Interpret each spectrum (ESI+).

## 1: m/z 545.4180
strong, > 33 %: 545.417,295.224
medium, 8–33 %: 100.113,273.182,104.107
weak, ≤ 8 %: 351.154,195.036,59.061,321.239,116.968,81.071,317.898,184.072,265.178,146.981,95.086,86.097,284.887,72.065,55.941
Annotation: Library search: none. Formula: undetermined. By mass alone: 104.107 C5H14NO+, 100.113 C6H14N+, 81.071 C6H9+, 59.061 C2H7N2+. Often a marker: 104.107 (choline); isomers are possible. Eluted at 531 s.

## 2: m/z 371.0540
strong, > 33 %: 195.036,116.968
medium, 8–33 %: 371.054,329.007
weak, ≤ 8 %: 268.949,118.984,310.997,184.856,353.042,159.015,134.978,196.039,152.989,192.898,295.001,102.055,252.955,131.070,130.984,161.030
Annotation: Reads as metal adduct ion. Eluted at 521 s.

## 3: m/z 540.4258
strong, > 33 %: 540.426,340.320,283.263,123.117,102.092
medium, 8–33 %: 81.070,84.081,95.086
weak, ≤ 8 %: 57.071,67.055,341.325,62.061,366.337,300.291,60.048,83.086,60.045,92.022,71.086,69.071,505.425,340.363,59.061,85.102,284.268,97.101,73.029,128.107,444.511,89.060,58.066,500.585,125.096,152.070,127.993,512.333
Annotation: C31H58NO6+; most likely C31H57NO6 as [M+H]+. No structure assigned. Eluted at 533 s.

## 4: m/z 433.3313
strong, > 33 %: 71.086 [C5H11+],149.023 [C8H5O3+],85.102 [C6H13+],57.071 [C4H9+]
medium, 8–33 %: 89.060,133.086
weak, ≤ 8 %: 92.019,92.024,239.000,267.269 [C18H35O+],127.149 [C9H19+],95.086,69.071,415.253,167.034,81.071,99.117,150.027,119.085,185.862,175.992,183.118
Annotation: C27H45O4+; most likely C27H44O4 as [M+H]+. No structure assigned. Class: Benzene and substituted derivatives. Eluted at 523 s.
Chance of each structure for C27H44O4 [M+H]+: CC(C)CCCCCCCOC(=O)c1ccccc1C(=O)OCCCCCCC(C)C 0.14; 2-O-decyl 1-O-nonyl benzene-1,2-dicarboxylate, CCCCCCCCCCOC(=O)c1ccccc1C(=O)OCCCCCCCCC 0.09; not listed 0.77

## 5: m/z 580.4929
strong, > 33 %: 535.428,95.086 [C7H11+],97.102 [C7H13+],92.023,81.070 [C6H9+],562.489,109.101 [C8H13+],83.086 [C6H11+],59.061,104.108,93.070 [C7H9+],107.086 [C8H11+],69.070 [C5H9+],121.101 [C9H13+],543.480,177.185,561.486
medium, 8–33 %: 471.101,359.431,60.008,65.891,65.053,107.032
Annotation: Ion formula probably C35H66NO5+. Eluted at 525 s.

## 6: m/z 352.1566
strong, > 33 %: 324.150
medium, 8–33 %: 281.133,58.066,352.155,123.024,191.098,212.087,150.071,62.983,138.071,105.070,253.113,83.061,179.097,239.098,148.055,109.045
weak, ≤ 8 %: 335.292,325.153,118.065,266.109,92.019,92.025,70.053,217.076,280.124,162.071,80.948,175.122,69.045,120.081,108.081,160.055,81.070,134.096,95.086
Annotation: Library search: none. Formula: undetermined. By mass alone: 118.065 C8H8N+, 105.070 C8H9+, 92.025 C4H2N3+, 83.061 C4H7N2+. Eluted at 529 s.

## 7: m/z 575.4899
strong, > 33 %: 558.463 [C34H60N3O3+ loss of NH3]
medium, 8–33 %: 292.201,559.466,557.455 [C34H59N3O3+•],209.128 [C11H17N2O2+],97.102 [C7H13+],125.096 [C8H13O+]
weak, ≤ 8 %: 189.112,95.086 [C7H11+],57.071 [C4H9+],540.449,81.070 [C6H9+],218.129 [C12H16N3O+],208.145 [C11H18N3O+],83.086 [C6H11+],107.086 [C8H11+],67.055 [C5H7+],62.052,126.055,539.448,125.071,79.055,109.102,55.055,93.070,403.355,62.049,521.438,71.086,69.071,293.205,133.101,175.148,105.070
Annotation: C34H63N4O3+; most likely C34H59N3O3 as [M+NH4]+. No structure assigned. Eluted at 527 s.
Chance of each structure for C34H59N3O3 [M+NH4]+: CCCCCCCCCCCCCCCCCC(=O)Nc1cc(NC(=O)C(C)(C)C)cc(NC(=O)C(C)(C)C)c1 (in silico) 0.17; not listed 0.83

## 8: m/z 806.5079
strong, > 33 %: 219.174 [C15H23O+],806.505 [precursor],152.006 [C3H3N3NaO3+],370.174 [C18H25N3NaO4+],241.156 [C12H21N2O3+]
medium, 8–33 %: 184.073,588.341 [C33H47N3NaO5+],203.143 [C12H17N3+•],220.178
weak, ≤ 8 %: 86.097 [C5H12N+],221.180,371.178,146.982,204.147,116.968,242.160,467.708,195.036,790.303,125.000
Annotation: [M+Na]+ of C48H69N3O6; best candidate, uncertain: Irganox 3114, CC(C)(C)c1cc(Cn2c(=O)n(Cc3cc(C(C)(C)C)c(O)c(C(C)(C)C)c3)c(=O)n(Cc3cc(C(C)(C)C)c(O)c(C(C)(C)C)c3)c2=O)cc(C(C)(C)C)c1O. Eluted at 529 s.
Chance of each structure for C48H69N3O6 [M+Na]+: Irganox 3114, CC(C)(C)c1cc(Cn2c(=O)n(Cc3cc(C(C)(C)C)c(O)c(C(C)(C)C)c3)c(=O)n(Cc3cc(C(C)(C)C)c(O)c(C(C)(C)C)c3)c2=O)cc(C(C)(C)C)c1O 0.69; not listed 0.31

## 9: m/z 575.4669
strong, > 33 %: 575.466 [precursor],557.455,97.102 [C7H13+],125.096 [C8H13O+],189.112 [C9H17O4+]
medium, 8–33 %: 83.086 [C6H11+],81.070 [C6H9+],95.086 [C7H11+],539.442,67.055 [C5H7+],107.086 [C8H11+],558.462,382.441,55.055 [C4H7+],109.101 [C8H13+],69.071 [C5H9+],93.070 [C7H9+],387.362,171.102 [C9H15O3+],403.358 [C27H47O2+],105.070 [C8H9+],119.086 [C9H11+],79.055 [C6H7+],131.086 [C10H11+],121.101 [C9H13+],521.435 [C36H57O2+ loss of 3 H2O]
weak, ≤ 8 %: 175.148 [C13H19+],92.022,71.086 [C5H11+],133.102 [C10H13+],385.348 [C27H45O+],277.217 [C18H29O2+],279.232 [C18H31O2+],149.133 [C11H17+],161.133 [C12H17+],195.037
Annotation: C36H63O5+; most likely C36H62O5 as [M+H]+. No structure assigned. Eluted at 530 s.

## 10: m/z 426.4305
strong, > 33 %: 426.430 [precursor],58.066 [C3H8N+],352.393
medium, 8–33 %: 165.091,217.018,353.396
weak, ≤ 8 %: 71.086 [C5H11+],69.071 [C5H9+],109.101 [C8H13+],83.086 [C6H11+],407.442,57.071 [C4H9+],59.061,111.044,121.102,233.014,128.070,285.334,97.102,191.107,81.071,111.117,114.055,244.056,307.091,86.061,130.908,95.086,58.927,134.858,67.054,64.941,60.049
Annotation: Ion formula probably C27H56NO2+. Eluted at 527 s.

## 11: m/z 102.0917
strong, > 33 %: 59.050 [C3H7O+ loss of C2H5N],74.097 [C4H12N+ loss of CO],61.029
medium, 8–33 %: 53.003,60.045 [C2H6NO+ loss of C3H6],58.066 [C3H8N+ loss of C2H4O],102.092 [precursor],72.081 [C4H10N+ loss of CH2O],60.053
weak, ≤ 8 %: 84.089,84.081,67.990,92.020,60.081
Annotation: Ion formula probably C5H12NO+. Eluted at 521 s.

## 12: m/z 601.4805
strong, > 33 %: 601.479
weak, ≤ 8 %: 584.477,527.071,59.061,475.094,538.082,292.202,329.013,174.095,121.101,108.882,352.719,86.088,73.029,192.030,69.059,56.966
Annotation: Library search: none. Formula: undetermined. By mass alone: 121.101 C9H13+, 73.029 C3H5O2+. Eluted at 532 s.

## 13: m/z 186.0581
strong, > 33 %: 186.058 [precursor]
medium, 8–33 %: 106.065 [C7H8N+ loss of CH4O2S],84.960
weak, ≤ 8 %: 168.047 [C8H10NOS+ loss of H2O],93.058 [C6H7N+•],88.022 [C3H6NS+ loss of C5H6O2],130.159,102.971
Annotation: Ion formula probably C8H12NO2S+. Eluted at 531 s.

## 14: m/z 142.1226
strong, > 33 %: 84.081 [C5H10N+ loss of C3H6O],142.123 [precursor],58.066 [C3H8N+ loss of C5H8O]
medium, 8–33 %: 72.045 [C3H6NO+ loss of C5H10]
weak, ≤ 8 %: 71.061,83.086 [C6H11+ loss of C2H5NO],60.045 [C2H6NO+ loss of C6H10],92.022,100.112 [C6H14N+ loss of C2H2O],57.071,98.984,71.086,55.055,85.085,83.050,99.080,101.944,125.023,82.066,102.128
Annotation: C8H16NO+; most likely C8H15NO as [M+H]+. No structure assigned. Eluted at 527 s.

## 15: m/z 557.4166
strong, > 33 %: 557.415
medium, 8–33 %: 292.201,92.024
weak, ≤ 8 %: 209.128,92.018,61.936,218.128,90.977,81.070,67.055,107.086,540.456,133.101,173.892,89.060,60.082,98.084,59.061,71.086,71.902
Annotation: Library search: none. Formula: undetermined. By mass alone: 107.086 C8H11+, 89.060 C4H9O2+, 81.070 C6H9+, 71.086 C5H11+, 67.055 C5H7+, 60.082 C3H10N+, 59.061 C2H7N2+. Often a marker: 89.060 (polyethylene glycol unit); isomers are possible. Eluted at 524 s.

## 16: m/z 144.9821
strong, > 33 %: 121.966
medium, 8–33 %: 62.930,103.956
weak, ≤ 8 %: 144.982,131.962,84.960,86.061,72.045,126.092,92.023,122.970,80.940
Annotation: Reads as inorganic or metal-containing ion. Eluted at 529 s.

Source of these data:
Source: Homo sapiens
Instrument: Q-Exactive MS
Study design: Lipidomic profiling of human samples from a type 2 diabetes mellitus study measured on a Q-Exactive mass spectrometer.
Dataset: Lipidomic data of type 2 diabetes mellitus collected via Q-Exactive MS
Tags: metabolomics
